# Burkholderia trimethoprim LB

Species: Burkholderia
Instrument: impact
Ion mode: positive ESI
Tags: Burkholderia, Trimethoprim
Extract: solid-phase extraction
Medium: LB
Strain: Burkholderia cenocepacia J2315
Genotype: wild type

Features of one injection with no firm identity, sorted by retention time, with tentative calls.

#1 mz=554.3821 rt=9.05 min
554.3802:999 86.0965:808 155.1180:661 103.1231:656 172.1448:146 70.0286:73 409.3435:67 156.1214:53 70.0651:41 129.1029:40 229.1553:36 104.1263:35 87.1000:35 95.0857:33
Fragments with one fitting formula: 155.1180 C8H15N2O+, 103.1231 C5H15N2+, 86.0965 C5H12N+, 70.0651 C4H8N+, 70.0286 C3H4NO+. Formula candidates: C29H52N3O7+ (74% of fragment height). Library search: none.

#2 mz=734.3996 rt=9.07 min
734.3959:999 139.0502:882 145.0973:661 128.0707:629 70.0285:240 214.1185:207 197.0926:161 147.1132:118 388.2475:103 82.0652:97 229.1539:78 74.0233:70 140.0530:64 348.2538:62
Fragments with one fitting formula: 147.1132 C6H15N2O2+, 145.0973 C6H13N2O2+, 139.0502 C6H7N2O2+, 128.0707 C6H10NO2+, 82.0652 C5H8N+, 74.0233 C2H4NO2+, 70.0285 C3H4NO+. Formula: undetermined. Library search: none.

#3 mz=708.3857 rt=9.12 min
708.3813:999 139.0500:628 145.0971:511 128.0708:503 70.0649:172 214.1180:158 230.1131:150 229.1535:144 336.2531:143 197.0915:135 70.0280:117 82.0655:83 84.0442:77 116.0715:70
Fragments with one fitting formula: 145.0971 C6H13N2O2+, 139.0500 C6H7N2O2+, 128.0708 C6H10NO2+, 84.0442 C4H6NO+, 82.0655 C5H8N+, 70.0649 C4H8N+. Formula: undetermined. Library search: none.

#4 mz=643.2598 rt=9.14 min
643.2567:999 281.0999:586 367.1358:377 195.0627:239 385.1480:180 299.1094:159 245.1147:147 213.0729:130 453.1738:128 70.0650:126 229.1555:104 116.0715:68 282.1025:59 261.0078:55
Fragments with one fitting formula: 70.0650 C4H8N+. Formula: undetermined. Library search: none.

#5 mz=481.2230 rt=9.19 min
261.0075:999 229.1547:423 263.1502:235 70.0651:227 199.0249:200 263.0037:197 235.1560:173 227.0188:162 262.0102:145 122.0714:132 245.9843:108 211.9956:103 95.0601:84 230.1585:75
Fragments with one fitting formula: 122.0714 C6H8N3+, 95.0601 C5H7N2+, 70.0651 C4H8N+. Formula: undetermined. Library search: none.

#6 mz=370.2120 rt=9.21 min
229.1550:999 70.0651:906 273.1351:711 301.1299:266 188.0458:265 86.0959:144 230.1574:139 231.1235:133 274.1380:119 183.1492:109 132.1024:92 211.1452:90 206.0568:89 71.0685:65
Fragments with one fitting formula: 132.1024 C6H14NO2+, 86.0959 C5H12N+, 70.0651 C4H8N+. Formula: undetermined. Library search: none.

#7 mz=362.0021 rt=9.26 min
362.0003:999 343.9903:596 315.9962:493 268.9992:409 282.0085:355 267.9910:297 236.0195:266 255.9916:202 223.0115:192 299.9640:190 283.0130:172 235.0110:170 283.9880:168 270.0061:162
Reads as metal adduct ion. Estimated probability 0.61.

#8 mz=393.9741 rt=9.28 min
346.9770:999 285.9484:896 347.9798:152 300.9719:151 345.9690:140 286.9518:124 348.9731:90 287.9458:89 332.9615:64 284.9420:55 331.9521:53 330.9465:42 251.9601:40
Reads as inorganic or metal-containing ion. Estimated probability 0.80.

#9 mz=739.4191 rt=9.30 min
229.1541:999[C11H21N2O3+] 270.1438:607[C12H20N3O4+] 218.1496:321[C9H20N3O3+] 268.1284:281[C12H18N3O4+] 273.1340:276 739.4220:257[C37H55N8O8+ (precursor)] 301.1294:208[C15H17N4O3+] 439.2900:204 70.0648:191[C4H8N+] 199.1073:185[C9H15N2O3+] 737.4128:153 216.1338:141[C9H18N3O3+] 183.1485:133[C10H19N2O+] 511.2656:115[C26H35N6O5+]
Best ion formula, uncertain: C37H55N8O8+. A better scan would help confirm this. Estimated probability 0.57.

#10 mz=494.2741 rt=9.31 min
494.2709:999[C24H41NNaO8+ (precursor)] 418.2545:129[C22H37NNaO5+] 390.2612:88[C21H37NNaO4+] 229.1536:44 70.0646:37[C4H8N+] 419.2601:36 462.2428:27
Ion C24H41NNaO8+, likely [M+Na]+ of C24H41NO8; structure open. Estimated probability 0.73.

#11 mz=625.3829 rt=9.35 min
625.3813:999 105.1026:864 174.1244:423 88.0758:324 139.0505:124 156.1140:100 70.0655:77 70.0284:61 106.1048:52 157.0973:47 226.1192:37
Fragments with one fitting formula: 157.0973 C7H13N2O2+, 139.0505 C6H7N2O2+, 105.1026 C4H13N2O+, 88.0758 C4H10NO+, 70.0655 C4H8N+, 70.0284 C3H4NO+. Formula candidates: C31H53N4O9+ (92% of fragment height). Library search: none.

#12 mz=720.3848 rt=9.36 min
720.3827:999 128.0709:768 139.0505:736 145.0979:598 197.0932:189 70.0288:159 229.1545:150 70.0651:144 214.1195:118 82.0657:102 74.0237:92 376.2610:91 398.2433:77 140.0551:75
Fragments with one fitting formula: 139.0505 C6H7N2O2+, 128.0709 C6H10NO2+, 82.0657 C5H8N+, 74.0237 C2H4NO2+, 70.0651 C4H8N+, 70.0288 C3H4NO+. Formula: undetermined. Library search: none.

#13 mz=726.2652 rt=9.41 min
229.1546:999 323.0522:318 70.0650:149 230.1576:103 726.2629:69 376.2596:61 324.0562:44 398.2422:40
Fragments with one fitting formula: 70.0650 C4H8N+. Formula: undetermined. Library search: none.

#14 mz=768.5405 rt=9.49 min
376.2592:999[C21H34N3O3+] 398.2411:727 393.2859:367[C21H37N4O3+] 377.2627:208 395.2324:148[C24H31N2O3+] 582.8578:118 394.2883:95 583.3585:68[C31H47N6O5+] 404.2375:63[C30H30N+] 395.7340:42
Tentatively CC(C)(C)C(=O)Nc1cc(NC(=O)C(C)(C)C)cc(NC(=O)C(C)(C)C)c1 (C21H33N3O3, [2M+NH4]+). This ion alone may not settle the call. Estimated probability 0.61.

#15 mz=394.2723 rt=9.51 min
376.2589:999[C21H34N3O3+] 377.2625:250 302.1863:215[C19H26O3+•] 292.2023:125[C16H26N3O2+] 293.1864:97[C16H25N2O3+] 209.1284:89[C11H17N2O2+] 275.1756:88[C16H23N2O2+]
Ion C21H36N3O4+, likely [M+H]+ of C21H35N3O4; structure open. Estimated probability 0.81.
Possible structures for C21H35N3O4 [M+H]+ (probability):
CC(C)(C)C(=O)NCC1OC(Cc2cc(CN3CCCCC3)on2)CCC1O (in silico) 0.10
not listed 0.90
